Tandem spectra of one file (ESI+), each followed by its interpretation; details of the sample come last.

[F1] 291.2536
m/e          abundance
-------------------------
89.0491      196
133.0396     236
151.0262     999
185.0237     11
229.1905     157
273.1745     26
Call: Composition C16H35O4+; not identified further. A better scan would help confirm this. Much of the strong signal is not assigned to this ion. tR 6.5 min.

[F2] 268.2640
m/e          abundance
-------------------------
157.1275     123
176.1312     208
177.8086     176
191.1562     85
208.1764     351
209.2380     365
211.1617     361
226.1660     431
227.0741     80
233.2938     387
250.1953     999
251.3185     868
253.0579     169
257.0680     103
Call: Ion formula probably C17H34NO+. A better scan would help confirm this. Much of the strong signal is not assigned to this ion. tR 6.6 min.

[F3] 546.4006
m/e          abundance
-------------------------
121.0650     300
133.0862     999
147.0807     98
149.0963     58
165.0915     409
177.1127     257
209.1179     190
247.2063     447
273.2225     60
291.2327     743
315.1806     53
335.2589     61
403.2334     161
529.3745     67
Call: [M+NH4]+ of C29H52O8; a weak lead is CCCCCCCCCc1ccc(OCCOCCOCCOCCOCCOCCOCCO)cc1 or something close to it. Estimated probability 0.51. tR 6.7 min.
Annotated peaks: 529.3745 C29H53O8+ (loss of NH3) | 403.2334 C20H35O8+ | 315.1806 C16H27O6+ | 291.2327 C19H31O2+ | 273.2225 C19H29O+ | 247.2063 C17H27O+ | 209.1179 C12H17O3+ | 165.0915 C10H13O2+ | 149.0963 C10H13O+ | 147.0807 C10H11O+ | 121.0650 C8H9O+
Possible structures for C29H52O8 [M+NH4]+ (probability): CCCCCCCCCc1ccc(OCCOCCOCCOCCOCCOCCOCCO)cc1 (21%) | CCCCCCC(C)(C)c1ccc(OCCOCCOCCOCCOCCOCCOCCO)cc1 (17%) | not listed (62%)

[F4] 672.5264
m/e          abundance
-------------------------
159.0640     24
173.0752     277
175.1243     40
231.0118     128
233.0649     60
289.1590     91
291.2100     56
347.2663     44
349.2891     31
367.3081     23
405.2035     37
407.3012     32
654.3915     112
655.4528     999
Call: Composition C34H74NO11+; not identified further. A better scan would help confirm this. Much of the strong signal is not assigned to this ion. tR 6.8 min.

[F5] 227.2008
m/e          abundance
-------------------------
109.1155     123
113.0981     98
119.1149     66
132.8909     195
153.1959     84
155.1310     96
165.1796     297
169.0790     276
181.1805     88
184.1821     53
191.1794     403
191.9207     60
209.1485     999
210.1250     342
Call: Ion formula probably C14H27O2+. A better scan would help confirm this. Much of the strong signal is not assigned to this ion. tR 6.8 min.

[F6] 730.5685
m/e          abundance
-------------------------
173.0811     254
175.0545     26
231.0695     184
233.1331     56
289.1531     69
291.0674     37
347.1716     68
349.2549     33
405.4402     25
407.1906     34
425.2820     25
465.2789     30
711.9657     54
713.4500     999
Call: Ion formula probably C37H80NO12+. A better scan would help confirm this. Much of the strong signal is not assigned to this ion. tR 6.8 min.

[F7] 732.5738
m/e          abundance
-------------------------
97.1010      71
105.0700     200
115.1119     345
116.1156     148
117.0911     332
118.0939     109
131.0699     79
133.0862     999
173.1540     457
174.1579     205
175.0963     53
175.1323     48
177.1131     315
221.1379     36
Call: Ion formula probably C37H80NO12+. The selected precursor is its M+2 isotope peak. Estimated probability 0.67. tR 6.9 min.

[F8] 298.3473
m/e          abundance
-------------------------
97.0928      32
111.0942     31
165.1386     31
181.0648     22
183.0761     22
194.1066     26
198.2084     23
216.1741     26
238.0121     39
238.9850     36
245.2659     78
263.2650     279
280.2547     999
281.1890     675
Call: Ion formula probably C20H44N+. Much of the strong signal is not assigned to this ion. tR 7.0 min.

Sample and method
Source: Homo sapiens
Acquired on: LTQ Orbitrap Velos
Run details: treatment: mock infection; strain: HEK293T-ACE2; material: cells
Title: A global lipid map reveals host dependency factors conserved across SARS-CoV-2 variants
